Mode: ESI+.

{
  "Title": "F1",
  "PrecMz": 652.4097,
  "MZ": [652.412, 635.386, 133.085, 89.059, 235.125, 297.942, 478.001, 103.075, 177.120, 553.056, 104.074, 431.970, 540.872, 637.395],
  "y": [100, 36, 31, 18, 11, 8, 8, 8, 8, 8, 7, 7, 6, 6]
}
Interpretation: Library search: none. No formula scored well. Low-mass fragments fit 133.085 C6H13O3+, 103.075 C5H11O2+, 89.059 C4H9O2+. Often a marker: 133.085 (polyethylene glycol unit), 89.059 (polyethylene glycol unit); isomers are possible. tR 4.2 min.

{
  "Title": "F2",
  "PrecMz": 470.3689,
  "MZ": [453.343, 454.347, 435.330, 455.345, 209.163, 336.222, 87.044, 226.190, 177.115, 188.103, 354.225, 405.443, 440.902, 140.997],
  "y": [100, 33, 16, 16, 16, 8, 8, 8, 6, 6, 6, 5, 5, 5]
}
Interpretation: Composition C24H48N5O4+; not identified further. A better scan would help confirm this. tR 4.2 min.

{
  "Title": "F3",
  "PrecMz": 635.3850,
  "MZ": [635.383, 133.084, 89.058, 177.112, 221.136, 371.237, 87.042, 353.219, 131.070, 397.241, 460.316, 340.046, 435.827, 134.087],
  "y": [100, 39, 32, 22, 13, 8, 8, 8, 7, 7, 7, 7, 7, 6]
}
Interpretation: Composition C28H59O15+; not identified further. A better scan would help confirm this. tR 4.2 min.

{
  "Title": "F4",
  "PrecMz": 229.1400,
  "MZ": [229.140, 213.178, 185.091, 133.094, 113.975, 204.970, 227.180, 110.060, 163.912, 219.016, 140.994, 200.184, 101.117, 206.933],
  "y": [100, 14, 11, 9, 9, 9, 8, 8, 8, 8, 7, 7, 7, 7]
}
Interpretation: Ion formula probably C10H22NaO4+. Another ion of the same compound would help confirm this. tR 4.2 min.

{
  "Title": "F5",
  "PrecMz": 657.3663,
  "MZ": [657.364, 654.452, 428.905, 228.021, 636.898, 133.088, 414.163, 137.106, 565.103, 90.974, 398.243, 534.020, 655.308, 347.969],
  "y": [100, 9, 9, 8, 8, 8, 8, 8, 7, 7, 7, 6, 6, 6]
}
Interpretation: Ion formula probably C28H58NaO15+. Another ion of the same compound would help confirm this. tR 4.3 min.

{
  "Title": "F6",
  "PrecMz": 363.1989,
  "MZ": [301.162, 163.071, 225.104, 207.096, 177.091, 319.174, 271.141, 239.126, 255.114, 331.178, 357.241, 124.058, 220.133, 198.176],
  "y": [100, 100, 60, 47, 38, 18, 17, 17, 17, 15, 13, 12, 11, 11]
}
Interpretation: Ion formula probably C13H27N6O6+. A better scan would help confirm this. tR 4.3 min.

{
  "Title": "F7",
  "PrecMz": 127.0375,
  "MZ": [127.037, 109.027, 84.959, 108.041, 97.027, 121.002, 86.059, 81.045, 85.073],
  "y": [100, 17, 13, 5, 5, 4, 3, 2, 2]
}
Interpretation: Ion formula probably C6H7O3+. tR 4.3 min.

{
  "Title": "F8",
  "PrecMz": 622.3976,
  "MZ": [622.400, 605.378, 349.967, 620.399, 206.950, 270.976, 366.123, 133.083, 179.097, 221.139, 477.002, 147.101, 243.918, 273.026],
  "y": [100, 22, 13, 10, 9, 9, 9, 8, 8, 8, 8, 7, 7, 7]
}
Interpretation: Ion formula probably C27H60NO14+. A better scan would help confirm this. tR 4.3 min.

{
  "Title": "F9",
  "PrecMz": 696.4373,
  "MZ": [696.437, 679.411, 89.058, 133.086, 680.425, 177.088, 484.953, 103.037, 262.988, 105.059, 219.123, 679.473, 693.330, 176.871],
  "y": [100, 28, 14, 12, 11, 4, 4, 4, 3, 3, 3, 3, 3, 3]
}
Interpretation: Ion formula probably C30H66NO16+. A better scan would help confirm this. tR 4.3 min.

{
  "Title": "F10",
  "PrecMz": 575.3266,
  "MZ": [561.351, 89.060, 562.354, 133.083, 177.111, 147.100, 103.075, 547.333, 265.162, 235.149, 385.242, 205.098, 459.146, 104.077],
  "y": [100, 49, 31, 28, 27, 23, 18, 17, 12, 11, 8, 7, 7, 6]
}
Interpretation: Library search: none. No formula scored well. Low-mass fragments fit 147.100 C7H15O3+, 103.075 C5H11O2+, 89.060 C4H9O2+. Often a marker: 89.060 (polyethylene glycol unit); isomers are possible. tR 4.3 min.

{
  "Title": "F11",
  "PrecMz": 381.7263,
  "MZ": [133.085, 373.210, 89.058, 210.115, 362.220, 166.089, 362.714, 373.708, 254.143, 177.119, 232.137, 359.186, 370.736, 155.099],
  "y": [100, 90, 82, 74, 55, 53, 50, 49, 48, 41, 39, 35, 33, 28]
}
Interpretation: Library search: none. No formula scored well. Low-mass fragments fit 133.085 C6H13O3+, 89.058 C4H9O2+. Often a marker: 133.085 (polyethylene glycol unit), 89.058 (polyethylene glycol unit); isomers are possible. tR 4.4 min.

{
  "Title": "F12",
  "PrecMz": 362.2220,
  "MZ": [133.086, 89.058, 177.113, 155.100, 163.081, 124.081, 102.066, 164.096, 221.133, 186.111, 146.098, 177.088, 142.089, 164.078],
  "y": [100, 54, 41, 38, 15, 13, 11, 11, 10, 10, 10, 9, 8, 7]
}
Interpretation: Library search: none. No formula scored well. Low-mass fragments fit 133.086 C6H13O3+. Often a marker: 133.086 (polyethylene glycol unit); isomers are possible. tR 4.4 min.

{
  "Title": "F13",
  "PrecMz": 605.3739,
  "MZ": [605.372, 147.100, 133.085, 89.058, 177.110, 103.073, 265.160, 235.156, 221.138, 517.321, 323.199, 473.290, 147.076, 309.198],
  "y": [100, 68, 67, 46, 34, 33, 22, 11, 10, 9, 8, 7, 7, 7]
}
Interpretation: Ion formula probably C27H57O14+. Another ion of the same compound would help confirm this. tR 4.4 min.
Peak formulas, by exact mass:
605.372 precursor
323.199 C22H27O2+
147.100 C7H15O3+
133.085 C6H13O3+
89.058 C4H9O2+

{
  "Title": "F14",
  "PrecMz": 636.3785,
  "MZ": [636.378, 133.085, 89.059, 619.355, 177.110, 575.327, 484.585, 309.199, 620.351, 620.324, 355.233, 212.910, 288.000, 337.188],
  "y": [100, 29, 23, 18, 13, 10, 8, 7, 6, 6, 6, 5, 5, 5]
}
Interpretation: Ion formula probably C27H58NO15+. The call may need more than this one scan. tR 4.5 min.

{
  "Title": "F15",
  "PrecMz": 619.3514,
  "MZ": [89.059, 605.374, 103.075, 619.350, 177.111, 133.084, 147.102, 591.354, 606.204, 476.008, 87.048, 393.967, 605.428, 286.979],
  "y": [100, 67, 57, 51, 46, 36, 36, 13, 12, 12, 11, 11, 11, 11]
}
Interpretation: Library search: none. No formula scored well. Mass differences fit CO to 591.354. Low-mass fragments fit 103.075 C5H11O2+, 89.059 C4H9O2+. Often a marker: 89.059 (polyethylene glycol unit); isomers are possible. tR 4.5 min.

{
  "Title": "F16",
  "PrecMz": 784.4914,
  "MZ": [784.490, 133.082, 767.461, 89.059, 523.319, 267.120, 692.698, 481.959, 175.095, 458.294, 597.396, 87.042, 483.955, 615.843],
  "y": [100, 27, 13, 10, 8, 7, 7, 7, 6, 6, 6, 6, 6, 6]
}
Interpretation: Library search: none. No formula scored well. Mass differences fit NH3 to 767.461. Low-mass fragments fit 89.059 C4H9O2+. Often a marker: 89.059 (polyethylene glycol unit); isomers are possible. tR 4.5 min.

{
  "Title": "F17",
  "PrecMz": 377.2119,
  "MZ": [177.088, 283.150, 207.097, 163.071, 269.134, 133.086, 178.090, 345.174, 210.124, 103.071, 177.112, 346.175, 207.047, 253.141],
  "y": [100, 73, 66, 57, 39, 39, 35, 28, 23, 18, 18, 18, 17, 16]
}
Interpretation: Likely COCN(CO)c1nc(N(COC)COC)nc(N(COC)COC)n1 (C14H28N6O6, [M+H]+). Class: Organonitrogen compounds. A better scan would help confirm this. tR 4.5 min.
Peak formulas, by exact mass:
283.150 C11H19N6O3+ loss of C3H10O3
253.141 C12H19N3O3+•
207.097 C8H11N6O+
177.088 C7H9N6+
Ranked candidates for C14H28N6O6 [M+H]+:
COCN(CO)c1nc(N(COC)COC)nc(N(COC)COC)n1 73%
COCN(COC)c1nc(N(COC)COC)nc(N(COC)OC)n1 5%
not listed 22%

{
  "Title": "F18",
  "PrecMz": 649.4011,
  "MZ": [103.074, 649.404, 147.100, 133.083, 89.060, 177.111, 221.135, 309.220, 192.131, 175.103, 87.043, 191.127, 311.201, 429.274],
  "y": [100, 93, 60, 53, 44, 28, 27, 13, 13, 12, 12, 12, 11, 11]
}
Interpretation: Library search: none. No formula scored well. Low-mass fragments fit 147.100 C7H15O3+, 87.043 C4H7O2+. tR 4.5 min.

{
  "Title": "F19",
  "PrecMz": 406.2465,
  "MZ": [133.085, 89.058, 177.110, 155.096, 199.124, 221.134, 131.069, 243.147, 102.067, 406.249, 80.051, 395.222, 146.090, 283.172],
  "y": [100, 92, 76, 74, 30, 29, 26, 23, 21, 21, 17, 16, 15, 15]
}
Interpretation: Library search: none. No formula scored well. Low-mass fragments fit 133.085 C6H13O3+, 131.069 C6H11O3+. Often a marker: 133.085 (polyethylene glycol unit); isomers are possible. tR 4.6 min.

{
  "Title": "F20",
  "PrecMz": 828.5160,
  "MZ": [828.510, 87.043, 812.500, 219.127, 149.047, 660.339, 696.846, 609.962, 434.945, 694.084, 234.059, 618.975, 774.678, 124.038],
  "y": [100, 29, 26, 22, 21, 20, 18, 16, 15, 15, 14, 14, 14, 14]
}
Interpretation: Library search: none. No formula scored well. Low-mass fragments fit 124.038 C6H6NO2+, 87.043 C4H7O2+. tR 4.6 min.

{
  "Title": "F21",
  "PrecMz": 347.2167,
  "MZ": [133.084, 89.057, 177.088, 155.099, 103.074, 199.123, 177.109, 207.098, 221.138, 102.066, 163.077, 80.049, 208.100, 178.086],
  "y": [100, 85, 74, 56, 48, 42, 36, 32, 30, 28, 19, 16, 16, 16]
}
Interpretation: Ion formula probably C16H31N2O6+. tR 4.6 min.

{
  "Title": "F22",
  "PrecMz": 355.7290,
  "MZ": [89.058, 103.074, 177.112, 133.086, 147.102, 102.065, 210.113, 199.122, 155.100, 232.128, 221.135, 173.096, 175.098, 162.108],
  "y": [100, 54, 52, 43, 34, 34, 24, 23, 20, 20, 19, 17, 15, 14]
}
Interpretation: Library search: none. No formula scored well. Low-mass fragments fit 133.086 C6H13O3+, 102.065 C3H8N3O+. Often a marker: 133.086 (polyethylene glycol unit); isomers are possible. tR 4.6 min.

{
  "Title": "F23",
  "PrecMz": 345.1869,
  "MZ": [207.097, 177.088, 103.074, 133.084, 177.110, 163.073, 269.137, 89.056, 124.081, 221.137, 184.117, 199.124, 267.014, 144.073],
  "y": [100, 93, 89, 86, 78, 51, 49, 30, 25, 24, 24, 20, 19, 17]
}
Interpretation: Ion formula probably C13H25N6O5+. Another ion of the same compound would help confirm this. tR 4.6 min.
Peak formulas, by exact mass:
207.097 C7H15N2O5+
177.088 C7H9N6+
163.073 C8H9N3O+•
133.084 C6H13O3+
103.074 C5H11O2+

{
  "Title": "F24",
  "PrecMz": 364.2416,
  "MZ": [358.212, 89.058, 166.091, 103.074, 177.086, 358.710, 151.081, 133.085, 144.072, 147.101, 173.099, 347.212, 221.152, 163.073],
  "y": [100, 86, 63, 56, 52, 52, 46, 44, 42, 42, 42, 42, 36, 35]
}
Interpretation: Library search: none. No formula scored well. Low-mass fragments fit 147.101 C7H15O3+, 133.085 C6H13O3+, 89.058 C4H9O2+. Often a marker: 133.085 (polyethylene glycol unit), 89.058 (polyethylene glycol unit); isomers are possible. tR 4.6 min.

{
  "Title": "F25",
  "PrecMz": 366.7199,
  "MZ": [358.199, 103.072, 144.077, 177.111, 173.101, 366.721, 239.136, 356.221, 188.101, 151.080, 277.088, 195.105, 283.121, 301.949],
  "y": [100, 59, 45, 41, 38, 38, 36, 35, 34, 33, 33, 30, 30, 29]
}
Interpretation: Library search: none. No formula scored well. tR 4.6 min.

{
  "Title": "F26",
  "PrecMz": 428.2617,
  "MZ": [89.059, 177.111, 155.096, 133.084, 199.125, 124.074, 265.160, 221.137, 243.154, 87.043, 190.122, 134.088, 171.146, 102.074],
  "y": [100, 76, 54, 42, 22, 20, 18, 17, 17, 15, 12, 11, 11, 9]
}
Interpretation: Ion formula probably C22H38NO7+. The call may need more than this one scan. tR 4.7 min.
Peak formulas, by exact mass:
221.137 C10H21O5+
190.122 C12H16NO+
133.084 C6H13O3+
89.059 C4H9O2+
87.043 C4H7O2+

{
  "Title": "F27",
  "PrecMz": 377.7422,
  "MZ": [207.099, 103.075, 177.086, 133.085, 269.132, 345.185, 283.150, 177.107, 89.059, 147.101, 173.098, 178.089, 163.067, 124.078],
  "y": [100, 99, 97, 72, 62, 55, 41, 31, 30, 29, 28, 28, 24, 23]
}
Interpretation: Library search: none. No formula scored well. Low-mass fragments fit 147.101 C7H15O3+, 103.075 C5H11O2+, 89.059 C4H9O2+. Often a marker: 89.059 (polyethylene glycol unit); isomers are possible. tR 4.7 min.

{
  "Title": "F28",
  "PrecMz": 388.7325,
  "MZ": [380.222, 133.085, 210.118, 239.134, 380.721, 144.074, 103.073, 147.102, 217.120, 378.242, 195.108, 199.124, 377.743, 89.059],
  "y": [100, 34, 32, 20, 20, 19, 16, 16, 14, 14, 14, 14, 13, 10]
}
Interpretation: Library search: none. No formula scored well. Low-mass fragments fit 133.085 C6H13O3+, 89.059 C4H9O2+. Often a marker: 133.085 (polyethylene glycol unit); isomers are possible. tR 4.7 min.

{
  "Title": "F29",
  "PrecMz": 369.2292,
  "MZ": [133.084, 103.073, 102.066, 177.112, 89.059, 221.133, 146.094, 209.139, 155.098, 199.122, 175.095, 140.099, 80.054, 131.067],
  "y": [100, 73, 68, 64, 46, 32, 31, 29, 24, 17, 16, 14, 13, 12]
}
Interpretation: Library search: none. No formula scored well. Low-mass fragments fit 89.059 C4H9O2+. Often a marker: 89.059 (polyethylene glycol unit); isomers are possible. tR 4.7 min.

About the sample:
MS platform: maXis
This injection: method: maXis; run type: blank
Study: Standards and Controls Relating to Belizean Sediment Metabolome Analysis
